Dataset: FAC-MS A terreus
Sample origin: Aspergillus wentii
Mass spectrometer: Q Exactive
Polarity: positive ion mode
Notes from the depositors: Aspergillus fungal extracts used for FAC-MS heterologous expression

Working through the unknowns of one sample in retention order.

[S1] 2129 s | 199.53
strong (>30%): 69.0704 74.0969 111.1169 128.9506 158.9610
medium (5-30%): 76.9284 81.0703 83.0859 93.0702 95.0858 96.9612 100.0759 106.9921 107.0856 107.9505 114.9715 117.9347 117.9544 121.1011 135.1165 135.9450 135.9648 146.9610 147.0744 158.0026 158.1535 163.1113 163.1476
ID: Not annotated.

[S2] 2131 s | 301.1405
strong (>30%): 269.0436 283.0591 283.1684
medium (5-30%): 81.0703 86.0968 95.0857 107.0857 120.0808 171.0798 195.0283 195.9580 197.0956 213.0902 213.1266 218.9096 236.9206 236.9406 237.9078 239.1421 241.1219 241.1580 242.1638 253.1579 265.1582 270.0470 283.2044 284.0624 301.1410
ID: Small ions: 120.0808 C8H10N+, 107.0857 C8H11+, 95.0857 C7H11+.

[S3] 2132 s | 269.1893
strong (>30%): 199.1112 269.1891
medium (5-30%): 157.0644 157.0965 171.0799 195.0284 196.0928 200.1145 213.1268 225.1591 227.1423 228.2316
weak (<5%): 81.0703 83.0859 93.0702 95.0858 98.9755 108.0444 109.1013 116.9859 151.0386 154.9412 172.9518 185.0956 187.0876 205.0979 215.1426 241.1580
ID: Small ions: 171.0799 C12H11O+, 109.1013 C8H13+, 95.0858 C7H11+, 93.0702 C7H9+.

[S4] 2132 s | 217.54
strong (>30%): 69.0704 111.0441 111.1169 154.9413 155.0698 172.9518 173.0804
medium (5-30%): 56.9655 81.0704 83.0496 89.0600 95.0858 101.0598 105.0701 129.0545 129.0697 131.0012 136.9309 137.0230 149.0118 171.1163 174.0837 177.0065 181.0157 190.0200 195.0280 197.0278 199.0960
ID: No annotation.

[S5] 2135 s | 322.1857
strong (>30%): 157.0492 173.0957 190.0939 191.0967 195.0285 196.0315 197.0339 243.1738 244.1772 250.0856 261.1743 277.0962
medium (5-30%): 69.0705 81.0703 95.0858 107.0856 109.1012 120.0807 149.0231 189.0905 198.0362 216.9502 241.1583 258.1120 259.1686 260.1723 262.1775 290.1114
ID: Small ions: 120.0807 C8H10N+, 109.1012 C8H13+, 107.0856 C8H11+, 95.0858 C7H11+. Commonly read as 120.0807 (phenylalanine immonium), though other structures fit.

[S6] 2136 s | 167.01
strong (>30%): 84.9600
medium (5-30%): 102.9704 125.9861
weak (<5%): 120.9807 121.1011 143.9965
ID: Likely calcium adduct ion: CaC3H8N2O2Na+.

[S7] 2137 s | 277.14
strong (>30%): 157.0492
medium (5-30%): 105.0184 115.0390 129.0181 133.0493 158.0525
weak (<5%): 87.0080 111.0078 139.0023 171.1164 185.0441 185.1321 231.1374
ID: Small ions: 157.0492 C7H9O4+, 133.0493 C5H9O4+, 129.0181 C5H5O4+, 115.0390 C5H7O3+, 105.0184 C3H5O4+.

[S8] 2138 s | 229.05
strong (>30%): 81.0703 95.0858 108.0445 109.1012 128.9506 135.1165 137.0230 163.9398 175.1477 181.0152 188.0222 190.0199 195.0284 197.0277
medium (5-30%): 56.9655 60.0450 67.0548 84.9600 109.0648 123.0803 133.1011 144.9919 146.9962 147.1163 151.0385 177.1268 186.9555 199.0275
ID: Small ions: 151.0385 C8H7O3+, 108.0445 C6H6NO+.

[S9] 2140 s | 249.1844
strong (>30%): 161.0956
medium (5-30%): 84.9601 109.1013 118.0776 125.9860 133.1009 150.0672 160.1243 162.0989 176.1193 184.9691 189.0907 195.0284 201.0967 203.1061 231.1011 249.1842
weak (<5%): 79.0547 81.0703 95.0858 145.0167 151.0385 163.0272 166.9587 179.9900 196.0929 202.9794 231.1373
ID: Small ions: 133.1009 C10H13+, 109.1013 C8H13+.

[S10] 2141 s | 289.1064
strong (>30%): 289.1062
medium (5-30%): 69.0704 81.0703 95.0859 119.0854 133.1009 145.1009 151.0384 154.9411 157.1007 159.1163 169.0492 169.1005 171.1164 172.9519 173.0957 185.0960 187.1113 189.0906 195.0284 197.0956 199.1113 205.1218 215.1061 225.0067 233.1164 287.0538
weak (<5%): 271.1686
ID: Small ions: 171.1164 C13H15+, 169.1005 C13H13+, 169.0492 C8H9O4+, 159.1163 C12H15+, 157.1007 C12H13+, 151.0384 C8H7O3+, 145.1009 C11H13+, 133.1009 C10H13+, 119.0854 C9H11+.

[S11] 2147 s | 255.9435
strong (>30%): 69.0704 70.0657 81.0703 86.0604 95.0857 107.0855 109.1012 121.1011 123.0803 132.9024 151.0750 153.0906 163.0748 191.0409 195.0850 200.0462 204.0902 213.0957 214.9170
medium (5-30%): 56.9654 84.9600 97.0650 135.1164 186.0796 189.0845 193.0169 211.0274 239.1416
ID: No confident match or formula.

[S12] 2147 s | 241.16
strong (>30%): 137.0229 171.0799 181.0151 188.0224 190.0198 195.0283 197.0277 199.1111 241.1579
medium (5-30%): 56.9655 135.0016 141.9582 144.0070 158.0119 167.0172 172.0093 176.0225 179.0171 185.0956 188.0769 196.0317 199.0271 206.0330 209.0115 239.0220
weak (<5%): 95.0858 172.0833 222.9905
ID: Small ions: 171.0799 C12H11O+.

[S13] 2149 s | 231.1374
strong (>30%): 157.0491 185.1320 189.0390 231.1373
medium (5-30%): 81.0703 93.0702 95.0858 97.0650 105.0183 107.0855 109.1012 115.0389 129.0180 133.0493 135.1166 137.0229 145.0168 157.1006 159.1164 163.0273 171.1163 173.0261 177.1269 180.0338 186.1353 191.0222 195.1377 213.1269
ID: Small ions: 171.1163 C13H15+, 159.1164 C12H15+, 157.1006 C12H13+, 135.1166 C10H15+, 109.1012 C8H13+, 107.0855 C8H11+, 97.0650 C6H9O+, 95.0858 C7H11+.

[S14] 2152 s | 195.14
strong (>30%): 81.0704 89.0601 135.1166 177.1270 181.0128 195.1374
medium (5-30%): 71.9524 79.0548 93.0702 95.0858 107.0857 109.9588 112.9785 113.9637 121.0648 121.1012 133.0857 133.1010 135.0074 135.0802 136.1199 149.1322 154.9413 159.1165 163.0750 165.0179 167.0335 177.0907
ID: Small ions: 107.0857 C8H11+, 95.0858 C7H11+, 93.0702 C7H9+.

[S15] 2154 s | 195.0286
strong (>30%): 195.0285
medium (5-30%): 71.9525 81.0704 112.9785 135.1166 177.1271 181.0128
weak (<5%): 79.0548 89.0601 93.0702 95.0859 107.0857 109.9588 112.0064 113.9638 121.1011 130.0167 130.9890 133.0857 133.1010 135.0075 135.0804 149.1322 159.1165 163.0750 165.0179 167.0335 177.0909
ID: No confident match or formula.

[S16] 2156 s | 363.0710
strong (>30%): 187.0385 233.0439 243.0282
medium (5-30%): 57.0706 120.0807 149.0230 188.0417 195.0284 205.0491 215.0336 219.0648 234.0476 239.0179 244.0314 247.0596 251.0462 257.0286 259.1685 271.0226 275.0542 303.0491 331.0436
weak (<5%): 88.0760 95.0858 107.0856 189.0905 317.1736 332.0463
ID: Small ions: 120.0807 C8H10N+.

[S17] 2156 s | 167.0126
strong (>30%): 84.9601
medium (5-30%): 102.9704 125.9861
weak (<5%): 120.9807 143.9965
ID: Likely calcium adduct ion: CaC5H7N2O2+.

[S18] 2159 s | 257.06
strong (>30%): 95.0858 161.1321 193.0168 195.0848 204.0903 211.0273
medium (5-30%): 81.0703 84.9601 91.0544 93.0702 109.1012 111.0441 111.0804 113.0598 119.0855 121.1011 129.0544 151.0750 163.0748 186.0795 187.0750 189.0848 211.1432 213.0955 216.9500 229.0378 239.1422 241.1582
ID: Small ions: 151.0750 C9H11O2+, 129.0544 C6H9O3+, 119.0855 C9H11+, 113.0598 C6H9O2+, 111.0804 C7H11O+, 111.0441 C6H7O2+, 109.1012 C8H13+, 95.0858 C7H11+, 93.0702 C7H9+, 91.0544 C7H7+.

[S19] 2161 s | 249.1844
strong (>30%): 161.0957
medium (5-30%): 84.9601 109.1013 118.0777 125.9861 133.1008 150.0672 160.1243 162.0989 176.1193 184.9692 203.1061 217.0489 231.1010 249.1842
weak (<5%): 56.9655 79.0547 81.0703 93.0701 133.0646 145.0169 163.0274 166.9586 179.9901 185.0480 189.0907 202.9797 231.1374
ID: Small ions: 133.1008 C10H13+, 109.1013 C8H13+.
